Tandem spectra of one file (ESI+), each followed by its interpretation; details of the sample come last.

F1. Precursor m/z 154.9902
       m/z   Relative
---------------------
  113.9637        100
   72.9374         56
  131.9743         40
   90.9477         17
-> Reads as inorganic or metal-containing ion. tR 318 s.

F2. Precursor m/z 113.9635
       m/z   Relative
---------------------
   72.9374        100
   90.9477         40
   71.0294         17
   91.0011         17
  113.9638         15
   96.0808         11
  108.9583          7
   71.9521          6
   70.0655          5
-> Likely iron adduct ion: FeC2H4NO+. tR 324 s.

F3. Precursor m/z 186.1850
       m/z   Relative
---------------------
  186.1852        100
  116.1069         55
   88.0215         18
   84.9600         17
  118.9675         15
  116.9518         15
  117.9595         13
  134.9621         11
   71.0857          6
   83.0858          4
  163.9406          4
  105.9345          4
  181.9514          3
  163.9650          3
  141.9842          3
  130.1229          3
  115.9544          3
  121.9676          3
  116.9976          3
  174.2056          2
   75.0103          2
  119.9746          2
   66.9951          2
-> Likely formula C11H23NO ([M+H]+, ion C11H24NO+). tR 334 s.

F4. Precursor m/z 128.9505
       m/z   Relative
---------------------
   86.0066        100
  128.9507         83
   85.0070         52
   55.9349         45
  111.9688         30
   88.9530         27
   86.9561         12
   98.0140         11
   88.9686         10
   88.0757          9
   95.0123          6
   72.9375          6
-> Reads as inorganic or metal-containing ion. tR 330 s.

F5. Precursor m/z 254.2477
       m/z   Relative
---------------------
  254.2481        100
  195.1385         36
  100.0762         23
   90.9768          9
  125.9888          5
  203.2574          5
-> Best ion formula, uncertain: C16H32NO+. tR 306 s.

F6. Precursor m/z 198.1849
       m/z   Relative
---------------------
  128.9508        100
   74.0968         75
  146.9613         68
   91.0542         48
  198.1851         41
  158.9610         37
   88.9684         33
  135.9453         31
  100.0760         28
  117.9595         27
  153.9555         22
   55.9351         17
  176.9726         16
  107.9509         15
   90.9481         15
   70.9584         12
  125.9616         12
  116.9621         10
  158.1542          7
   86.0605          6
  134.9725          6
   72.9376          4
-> Likely formula C12H23NO ([M+H]+, ion C12H24NO+). Some main peaks are unassigned, so the spectrum may be mixed. tR 329 s.

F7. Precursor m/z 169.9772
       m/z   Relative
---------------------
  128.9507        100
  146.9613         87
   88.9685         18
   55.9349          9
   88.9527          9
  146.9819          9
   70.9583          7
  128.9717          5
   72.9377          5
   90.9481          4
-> Reads as inorganic or metal-containing ion. tR 307 s.

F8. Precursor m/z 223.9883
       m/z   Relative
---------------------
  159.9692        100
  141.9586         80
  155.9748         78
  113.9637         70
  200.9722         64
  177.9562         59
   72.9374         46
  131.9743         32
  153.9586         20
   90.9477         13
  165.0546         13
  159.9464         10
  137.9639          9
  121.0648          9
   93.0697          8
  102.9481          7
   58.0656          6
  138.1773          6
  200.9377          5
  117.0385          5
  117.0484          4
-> Reads as inorganic or metal-containing ion. tR 336 s.

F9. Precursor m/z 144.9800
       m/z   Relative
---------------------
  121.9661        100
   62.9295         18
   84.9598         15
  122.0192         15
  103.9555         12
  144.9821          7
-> Reads as inorganic or metal-containing ion. tR 329 s.

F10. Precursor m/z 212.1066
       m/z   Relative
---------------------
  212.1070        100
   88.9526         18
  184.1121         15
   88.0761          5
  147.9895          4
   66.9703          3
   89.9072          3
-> Best ion formula, uncertain: C14H14NO+. tR 326 s.

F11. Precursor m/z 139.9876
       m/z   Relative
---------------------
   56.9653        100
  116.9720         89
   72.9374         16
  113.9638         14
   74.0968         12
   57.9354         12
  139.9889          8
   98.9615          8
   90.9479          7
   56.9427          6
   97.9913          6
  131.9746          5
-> Reads as inorganic or metal-containing ion. tR 320 s.

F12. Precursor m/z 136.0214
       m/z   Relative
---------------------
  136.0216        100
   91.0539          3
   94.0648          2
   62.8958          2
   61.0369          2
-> Best ion formula, uncertain: C7H6NS+. tR 314 s.

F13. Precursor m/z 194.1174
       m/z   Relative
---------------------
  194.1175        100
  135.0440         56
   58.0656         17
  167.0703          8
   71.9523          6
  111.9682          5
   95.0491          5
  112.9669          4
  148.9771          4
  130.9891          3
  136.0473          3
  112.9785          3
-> Likely formula C11H16NO2 ([M]+, ion C11H16NO2+). tR 336 s.
Annotated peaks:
  58.0656 C3H8N+ loss of C8H8O2
  95.0491 C6H7O+ loss of C5H9NO
  135.0440 C8H7O2+ loss of C3H9N
  194.1175 precursor
Possible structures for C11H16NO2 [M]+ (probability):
  (4-carboxyphenyl)methyl-trimethylazanium, C[N+](C)(C)Cc1ccc(C(=O)O)cc1, p=0.48
  (3-carboxyphenyl)methyl-trimethylazanium, C[N+](C)(C)Cc1cccc(C(=O)O)c1, p=0.03
  not listed, p=0.49

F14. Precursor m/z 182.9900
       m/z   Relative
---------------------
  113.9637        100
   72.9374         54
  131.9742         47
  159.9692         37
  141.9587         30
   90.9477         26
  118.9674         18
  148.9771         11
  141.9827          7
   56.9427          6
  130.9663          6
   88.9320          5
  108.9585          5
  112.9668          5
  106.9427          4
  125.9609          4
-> Reads as inorganic or metal-containing ion. tR 326 s.

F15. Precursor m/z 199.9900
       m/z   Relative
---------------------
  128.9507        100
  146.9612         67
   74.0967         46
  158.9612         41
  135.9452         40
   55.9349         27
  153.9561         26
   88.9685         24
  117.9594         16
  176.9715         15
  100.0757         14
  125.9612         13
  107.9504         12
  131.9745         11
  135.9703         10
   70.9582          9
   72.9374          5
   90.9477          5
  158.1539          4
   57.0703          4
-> Reads as inorganic or metal-containing ion. tR 310 s.

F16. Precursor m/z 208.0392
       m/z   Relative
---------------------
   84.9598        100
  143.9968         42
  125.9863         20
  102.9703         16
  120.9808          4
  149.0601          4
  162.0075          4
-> Likely calcium adduct ion: CaC7H10N3O2+. tR 334 s.

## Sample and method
Acquired on: Q Exactive
Preparation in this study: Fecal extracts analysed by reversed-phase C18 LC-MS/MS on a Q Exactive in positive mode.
Sample: run type: standard
Data set: ONR Primary - Rat - fecal
Repository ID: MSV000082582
